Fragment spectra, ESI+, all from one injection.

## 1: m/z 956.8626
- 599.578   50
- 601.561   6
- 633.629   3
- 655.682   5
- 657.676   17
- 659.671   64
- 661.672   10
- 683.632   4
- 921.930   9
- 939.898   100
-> Best ion formula, uncertain: C61H114NO6+. Class: Glycerolipids. (p = 0.84). RT 1738 s.
Annotated peaks: 659.671: C45H87O2+ | 599.578: C41H75O2+

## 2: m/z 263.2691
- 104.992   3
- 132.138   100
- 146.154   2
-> Best ion formula, uncertain: C14H35N2O2+. (p = 0.74). RT 1743 s.
Annotated peaks: 132.138: C7H18NO+

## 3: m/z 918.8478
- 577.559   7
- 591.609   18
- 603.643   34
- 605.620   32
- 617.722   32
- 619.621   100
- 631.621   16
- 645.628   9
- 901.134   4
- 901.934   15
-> Composition C58H112NO6+; not identified further. A better scan would help confirm this. RT 1748 s.

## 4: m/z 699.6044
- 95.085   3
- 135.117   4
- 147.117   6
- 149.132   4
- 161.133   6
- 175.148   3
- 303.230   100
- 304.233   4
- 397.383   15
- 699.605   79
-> [M+Na]+ of C47H80O2; probably SE 29:1/18:2, CCCCCC=CCC=CCCCCCCCC(=O)OC1CCC2(C)C(=CCC3C2CCC2(C)C(C(C)CCC(CC)C(C)C)CCC32)C1 or a near isomer. Class: Steroids and steroid derivatives. (p = 0.79). RT 1748 s.
Candidates for C47H80O2 [M+Na]+, with the chance of each: SE 29:1/18:2, CCCCCC=CCC=CCCCCCCCC(=O)OC1CCC2(C)C(=CCC3C2CCC2(C)C(C(C)CCC(CC)C(C)C)CCC32)C1, p=79% | other, p=21%
Annotated peaks: 699.605: precursor | 397.383: C29H49+ | 303.230: C18H32NaO2+ | 161.133: C12H17+ | 147.117: C11H15+

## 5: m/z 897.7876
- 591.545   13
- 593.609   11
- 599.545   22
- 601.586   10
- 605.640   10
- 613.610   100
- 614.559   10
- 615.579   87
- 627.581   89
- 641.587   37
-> Best ion formula, uncertain: C56H106NaO6+. A better scan would help confirm this. RT 1750 s.

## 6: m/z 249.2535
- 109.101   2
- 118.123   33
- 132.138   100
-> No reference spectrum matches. No confident formula. Small ions: 132.138 C7H18NO+, 118.123 C6H16NO+. RT 1752 s.

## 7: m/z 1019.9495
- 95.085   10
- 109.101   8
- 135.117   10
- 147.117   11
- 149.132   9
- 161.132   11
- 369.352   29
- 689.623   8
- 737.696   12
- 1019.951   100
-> C72H123O2+; most likely C72H122O2 as [M+H]+. No structure assigned. A better scan would help confirm this. (p = 0.71). RT 1759 s.
Candidates for C72H122O2 [M+H]+, with the chance of each: CC(C)CCCC(C)C1CCC2C3CC=C4CC(CCCCCCCCC=CCCCCCCCC(=O)OC5CCC6(C)C(=CCC7C6CCC6(C)C(C(C)CCCC(C)C)CCC76)C5)CCC4(C)C3CCC12C, p=25% | other, p=75%
Annotated peaks: 1019.951: precursor | 737.696: C54H89+ | 689.623: C48H81O2+ | 369.352: C27H45+ | 161.132: C12H17+ | 149.132: C11H17+ | 147.117: C11H15+ | 135.117: C10H15+ | 109.101: C8H13+ | 95.085: C7H11+

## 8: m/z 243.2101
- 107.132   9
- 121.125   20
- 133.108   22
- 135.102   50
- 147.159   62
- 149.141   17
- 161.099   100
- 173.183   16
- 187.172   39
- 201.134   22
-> Composition C18H27+; not identified further. A better scan would help confirm this. Much of the strong signal is not assigned to this ion. RT 1761 s.

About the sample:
MS platform: LTQ Velos ETD
Study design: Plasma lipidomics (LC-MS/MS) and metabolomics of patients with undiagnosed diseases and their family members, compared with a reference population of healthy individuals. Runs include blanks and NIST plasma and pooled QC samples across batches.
Method: LC-MS/MS lipidomics, positive mode
Run type: pooled QC
Data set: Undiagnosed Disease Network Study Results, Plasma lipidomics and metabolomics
